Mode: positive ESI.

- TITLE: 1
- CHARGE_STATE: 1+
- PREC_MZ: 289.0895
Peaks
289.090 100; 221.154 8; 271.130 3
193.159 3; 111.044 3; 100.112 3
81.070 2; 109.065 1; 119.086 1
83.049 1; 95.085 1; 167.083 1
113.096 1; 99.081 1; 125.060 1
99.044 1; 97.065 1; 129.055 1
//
Ion formula probably C10H18NaO8+. Another ion of the same compound would help confirm this. Elutes at 1.2 min.

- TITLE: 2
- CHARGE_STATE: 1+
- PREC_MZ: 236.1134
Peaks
159.066 100 "C7H11O4+"; 218.118 9; 164.000 5
117.055 4; 141.055 4; 97.029 3
111.044 2; 190.123 2; 203.095 2
176.107 2; 172.097 2; 138.055 2
99.044 2; 126.055 2; 127.039 1
190.087 1; 168.066 1; 146.081 1
//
[M+NH4]+ of C9H14O6, probably triacetin, CC(=O)OCC(COC(C)=O)OC(C)=O. Elutes at 1.3 min.
Structure candidates for C9H14O6 [M+NH4]+, most likely first: triacetin, CC(=O)OCC(COC(C)=O)OC(C)=O (0.80) | 1,1-diacetyloxypropan-2-yl acetate, CC(=O)OC(C)C(OC(C)=O)OC(C)=O (0.04) | none of these (0.16)

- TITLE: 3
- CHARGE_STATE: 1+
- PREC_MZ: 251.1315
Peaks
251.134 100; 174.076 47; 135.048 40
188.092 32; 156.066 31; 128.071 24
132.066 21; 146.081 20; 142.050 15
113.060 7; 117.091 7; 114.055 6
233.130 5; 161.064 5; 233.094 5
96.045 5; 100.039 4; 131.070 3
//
By mass alone: 131.070 C6H11O3+, 117.091 C6H13O2+. No confident formula. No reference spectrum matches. Elutes at 1.5 min.

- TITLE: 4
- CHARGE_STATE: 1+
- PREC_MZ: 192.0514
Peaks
119.994 100 "C3H6NS2+"; 192.051 35 "C7H14NOS2+ precursor"; 88.022 11 "C3H6NS+"
119.049 6
//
Ion C7H14NOS2+, likely [M+H]+ of C7H13NOS2; structure open. This scan alone may not settle the call. Elutes at 1.4 min.

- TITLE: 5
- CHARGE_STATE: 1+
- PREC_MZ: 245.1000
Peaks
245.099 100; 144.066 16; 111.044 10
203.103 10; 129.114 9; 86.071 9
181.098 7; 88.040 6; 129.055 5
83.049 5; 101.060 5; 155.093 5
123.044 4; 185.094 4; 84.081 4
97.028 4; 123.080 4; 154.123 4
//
By mass alone: 155.093 C6H11N4O+, 123.080 C8H11O+, 101.060 C5H9O2+, 97.028 C5H5O2+, 88.040 C3H6NO2+, 86.071 C3H8N3+, 84.081 C5H10N+, 83.049 C5H7O+. Commonly read as 84.081 (lysine or pipecolate immonium), though other structures fit. No confident formula. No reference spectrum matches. Elutes at 1.5 min.

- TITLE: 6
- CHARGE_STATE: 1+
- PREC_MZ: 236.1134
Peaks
159.066 100 "C7H11O4+"; 218.118 13; 141.055 7 "C7H9O3+"
88.076 6; 146.081 5; 117.055 4
132.102 4; 186.077 3; 203.095 3
176.107 3; 86.060 3; 168.066 3
126.055 2; 190.123 2; 111.044 2
164.000 2; 88.022 2; 218.082 2
//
[M+NH4]+ of C9H14O6, probably triacetin, CC(=O)OCC(COC(C)=O)OC(C)=O. Elutes at 1.5 min.
Structure candidates for C9H14O6 [M+NH4]+, most likely first: triacetin, CC(=O)OCC(COC(C)=O)OC(C)=O (0.79) | 1,1-diacetyloxypropan-2-yl acetate, CC(=O)OC(C)C(OC(C)=O)OC(C)=O (0.04) | none of these (0.17)

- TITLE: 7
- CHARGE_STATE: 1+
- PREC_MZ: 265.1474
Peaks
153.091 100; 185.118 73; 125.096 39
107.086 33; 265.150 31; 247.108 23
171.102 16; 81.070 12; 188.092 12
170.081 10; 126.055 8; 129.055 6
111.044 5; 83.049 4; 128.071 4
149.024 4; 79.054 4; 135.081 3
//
Ion formula probably C11H22NO6+. The selected precursor is its M+1 isotope peak. Elutes at 1.2 min.

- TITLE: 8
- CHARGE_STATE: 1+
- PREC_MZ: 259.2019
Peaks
112.076 100 "C6H10NO+"; 259.202 93 "C13H27N2O3+ precursor"; 241.228 20
129.055 10 "C6H9O3+"; 101.060 9 "C5H9O2+"; 147.066 9
111.044 9 "C6H7O2+"; 86.097 7 "C5H12N+"; 128.108 7 "C7H14NO+"
130.086 6 "C6H12NO2+"; 241.119 5; 172.135 5
84.081 4 "C5H10N+"; 200.128 4 "C10H18NO3+"; 182.191 4
189.160 4; 95.049 3; 98.097 3
//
Ion formula probably C13H27N2O3+. Elutes at 1.4 min.

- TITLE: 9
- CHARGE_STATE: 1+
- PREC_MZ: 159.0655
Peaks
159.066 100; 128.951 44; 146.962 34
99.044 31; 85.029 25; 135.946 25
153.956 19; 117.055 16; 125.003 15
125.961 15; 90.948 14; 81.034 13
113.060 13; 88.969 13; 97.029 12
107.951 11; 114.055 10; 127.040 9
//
Ion formula C7H11O4+; adduct and structure open. Possibly formed in the source. Elutes at 1.3 min.

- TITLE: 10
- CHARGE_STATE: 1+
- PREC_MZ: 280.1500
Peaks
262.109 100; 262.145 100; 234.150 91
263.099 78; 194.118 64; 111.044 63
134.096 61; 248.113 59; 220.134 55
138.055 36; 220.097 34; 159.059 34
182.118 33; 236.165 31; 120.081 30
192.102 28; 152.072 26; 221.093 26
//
By mass alone: 120.081 C8H10N+, 111.044 C6H7O2+. Commonly read as 120.081 (phenylalanine immonium), though other structures fit. No confident formula. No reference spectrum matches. Elutes at 1.6 min.

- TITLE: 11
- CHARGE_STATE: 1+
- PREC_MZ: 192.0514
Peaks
119.994 100 "C3H6NS2+"; 192.051 36 "C7H14NOS2+ precursor"; 88.022 12 "C3H6NS+"
119.049 2
//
Ion C7H14NOS2+, likely [M+H]+ of C7H13NOS2; structure open. This scan alone may not settle the call. Elutes at 1.3 min.

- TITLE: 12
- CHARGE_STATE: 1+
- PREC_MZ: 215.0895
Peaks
215.090 100 "C8H16NaO5+ precursor"; 116.071 11; 151.075 9
95.049 8 "C6H7O+"; 153.055 8; 153.091 7
109.065 7 "C7H9O+"; 95.086 6 "C7H11+"; 123.081 5 "C8H11O+"
111.044 5 "C6H7O2+"; 155.071 5 "C8H11O3+"; 107.086 5 "C8H11+"
81.070 5 "C6H9+"; 93.070 5 "C7H9+"; 137.060 4 "C8H9O2+"
179.071 4; 125.096 4; 111.081 4 "C7H11O+"
//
Ion formula probably C8H16NaO5+. Elutes at 1.4 min.

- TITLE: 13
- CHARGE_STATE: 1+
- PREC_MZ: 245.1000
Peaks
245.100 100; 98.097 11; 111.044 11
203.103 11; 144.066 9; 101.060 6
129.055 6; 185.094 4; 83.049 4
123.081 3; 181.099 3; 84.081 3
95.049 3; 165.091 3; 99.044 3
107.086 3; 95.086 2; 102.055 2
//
By mass alone: 107.086 C8H11+, 102.055 C4H8NO2+, 101.060 C5H9O2+, 98.097 C6H12N+, 95.086 C7H11+, 95.049 C6H7O+, 84.081 C5H10N+, 83.049 C5H7O+. Commonly read as 84.081 (lysine or pipecolate immonium), though other structures fit. No confident formula. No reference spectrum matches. Elutes at 1.3 min.

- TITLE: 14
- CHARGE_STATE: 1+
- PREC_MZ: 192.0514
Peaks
119.994 100 "C3H6NS2+"; 192.051 36 "C7H14NOS2+ precursor"; 119.049 12
88.022 11 "C3H6NS+"; 160.087 2; 127.039 1
//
Ion C7H14NOS2+, likely [M+H]+ of C7H13NOS2; structure open. This scan alone may not settle the call. Elutes at 1.5 min.

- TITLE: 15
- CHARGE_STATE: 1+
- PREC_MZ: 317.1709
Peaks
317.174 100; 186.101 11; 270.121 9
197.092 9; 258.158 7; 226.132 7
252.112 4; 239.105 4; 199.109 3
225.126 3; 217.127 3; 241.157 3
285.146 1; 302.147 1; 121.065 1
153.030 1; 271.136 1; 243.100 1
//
Neutral losses: CH4O to 285.146. Ranked ion formulas (unconfirmed): C14H25N2O6+ 0.58. Top candidate: [M+H]+ of C14H24N2O6. If C14H25N2O6+: fragment formulas: 285.146 C13H21N2O5+, 197.092 C9H13N2O3+, 153.030 C6H5N2O3+, 121.065 C8H9O+. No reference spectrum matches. Elutes at 1.6 min.

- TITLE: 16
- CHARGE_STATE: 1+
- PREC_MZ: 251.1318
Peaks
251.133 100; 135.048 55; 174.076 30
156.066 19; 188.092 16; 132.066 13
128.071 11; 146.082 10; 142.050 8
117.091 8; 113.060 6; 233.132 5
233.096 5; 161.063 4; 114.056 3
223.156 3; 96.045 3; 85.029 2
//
By mass alone: 117.091 C6H13O2+. No confident formula. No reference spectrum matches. Elutes at 1.6 min.

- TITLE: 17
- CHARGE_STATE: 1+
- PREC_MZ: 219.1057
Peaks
219.104 100 "C10H19O3S+ precursor"; 85.065 91 "C5H9O+"; 135.048 23 "C5H11O2S+"
97.065 22 "C6H9O+"; 125.060 20 "C7H9O2+"; 115.039 18 "C5H7O3+"
157.086 13 "C8H13O3+"; 115.076 13 "C6H11O2+"; 101.060 12 "C5H9O2+"
174.077 9; 132.066 8; 129.055 6 "C6H9O3+"
142.050 5; 111.044 5 "C6H7O2+"; 83.049 5 "C5H7O+"
87.044 4 "C4H7O2+"; 173.096 4; 159.066 3
//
Ion formula probably C10H19O3S+. This scan alone may not settle the call. Elutes at 1.4 min.

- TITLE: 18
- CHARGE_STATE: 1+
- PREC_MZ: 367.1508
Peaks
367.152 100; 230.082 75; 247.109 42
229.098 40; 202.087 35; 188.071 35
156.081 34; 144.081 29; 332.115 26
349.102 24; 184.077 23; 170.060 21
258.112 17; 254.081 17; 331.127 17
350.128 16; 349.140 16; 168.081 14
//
Neutral losses: H2O to 349.140, H2O + NH3 to 332.115. Ranked ion formulas (unconfirmed): C17H23N2O7+ 0.70. Top candidate: [M+H]+ of C17H22N2O7. If C17H23N2O7+: assigned ions: 349.140 C17H21N2O6+, 258.112 C15H16NO3+, 254.081 C15H12NO3+, 247.109 C13H15N2O3+, 230.082 C13H12NO3+, 229.098 C13H13N2O2+, 202.087 C12H12NO2+, 188.071 C11H10NO2+, 170.060 C11H8NO+, 168.081 C12H10N+, 156.081 C11H10N+, 144.081 C10H10N+. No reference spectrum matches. Elutes at 1.4 min.

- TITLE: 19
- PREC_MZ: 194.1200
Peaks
194.118 100 "C11H16NO2+ precursor"; 135.044 13 "C8H7O2+"; 121.990 12
121.089 5 "C8H11N+•"; 176.107 4 "C11H14NO+"; 141.971 2
162.091 2 "C10H12NO+"; 176.071 2; 170.973 1
152.071 1 "C8H10NO2+"; 107.049 1 "C7H7O+"; 88.022 1
148.112 1 "C10H14N+"; 166.086 1 "C9H12NO2+"; 134.097 1 "C9H12N+"
120.081 1 "C8H10N+"
//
Ion C11H16NO2+, likely [M+H]+ of C11H15NO2; structure open. Elutes at 1.6 min.

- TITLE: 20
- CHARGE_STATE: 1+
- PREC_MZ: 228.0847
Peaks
196.058 100 "C7H11NNaO4+"; 228.084 46 "C8H15NNaO5+ precursor"; 150.092 9
168.066 9 "C8H10NO3+"; 168.138 9; 163.941 8
168.103 8; 101.115 8; 100.112 7 "C6H14N+"
210.149 7; 183.113 7; 196.096 6
115.087 4; 136.076 4 "C8H10NO+"; 210.113 4
100.076 4; 210.076 4; 126.055 4
//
Ion C8H15NNaO5+, likely [M+Na]+ of C8H15NO5; structure open. Elutes at 1.4 min.

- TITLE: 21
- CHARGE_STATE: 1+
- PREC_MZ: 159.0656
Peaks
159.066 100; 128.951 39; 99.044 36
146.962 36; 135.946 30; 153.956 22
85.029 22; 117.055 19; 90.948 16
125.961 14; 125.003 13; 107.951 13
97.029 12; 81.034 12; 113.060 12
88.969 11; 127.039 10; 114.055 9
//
Ion C7H11O4+, likely [M+H]+ of C7H10O4; structure open. Elutes at 1.4 min.

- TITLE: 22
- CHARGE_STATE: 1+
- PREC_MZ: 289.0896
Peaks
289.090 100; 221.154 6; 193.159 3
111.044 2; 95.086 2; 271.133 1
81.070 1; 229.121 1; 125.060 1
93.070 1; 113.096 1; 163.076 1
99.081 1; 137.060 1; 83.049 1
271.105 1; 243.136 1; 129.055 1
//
Ion formula probably C10H18NaO8+. Another ion of the same compound would help confirm this. Elutes at 1.3 min.

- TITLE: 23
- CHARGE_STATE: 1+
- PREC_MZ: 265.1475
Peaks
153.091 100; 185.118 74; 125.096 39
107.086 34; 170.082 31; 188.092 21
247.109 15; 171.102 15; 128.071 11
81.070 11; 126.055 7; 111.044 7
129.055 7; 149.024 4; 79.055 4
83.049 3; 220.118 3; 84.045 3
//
By mass alone: 107.086 C8H11+, 81.070 C6H9+. No confident formula. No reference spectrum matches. Elutes at 1.3 min.

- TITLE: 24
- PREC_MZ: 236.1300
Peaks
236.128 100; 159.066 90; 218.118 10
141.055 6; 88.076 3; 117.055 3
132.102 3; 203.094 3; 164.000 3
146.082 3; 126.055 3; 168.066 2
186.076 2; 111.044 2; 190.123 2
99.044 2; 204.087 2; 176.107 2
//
Ion C13H18NO3+, likely [M+H]+ of C13H17NO3; structure open. Elutes at 1.5 min.

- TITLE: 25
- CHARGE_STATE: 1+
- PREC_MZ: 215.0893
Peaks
215.089 100 "C8H16NaO5+ precursor"; 116.071 13; 151.076 13
109.065 11 "C7H9O+"; 95.049 11 "C6H7O+"; 107.086 9 "C8H11+"
153.091 9; 137.060 9 "C8H9O2+"; 197.080 8
153.055 8; 123.081 8 "C8H11O+"; 111.044 7 "C6H7O2+"
179.071 7; 95.086 7 "C7H11+"; 93.070 6 "C7H9+"
83.049 6 "C5H7O+"; 169.086 5; 125.096 5
//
Ion formula probably C8H16NaO5+. Elutes at 1.5 min.

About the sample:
Source given for the study: environmental samples
Mass spectrometer: Q Exactive
This injection: material: reef seawater dissolved organic matter (PPL extract); extract: solid-phase extraction (PPL); setting: coral reef, Moorea
Project: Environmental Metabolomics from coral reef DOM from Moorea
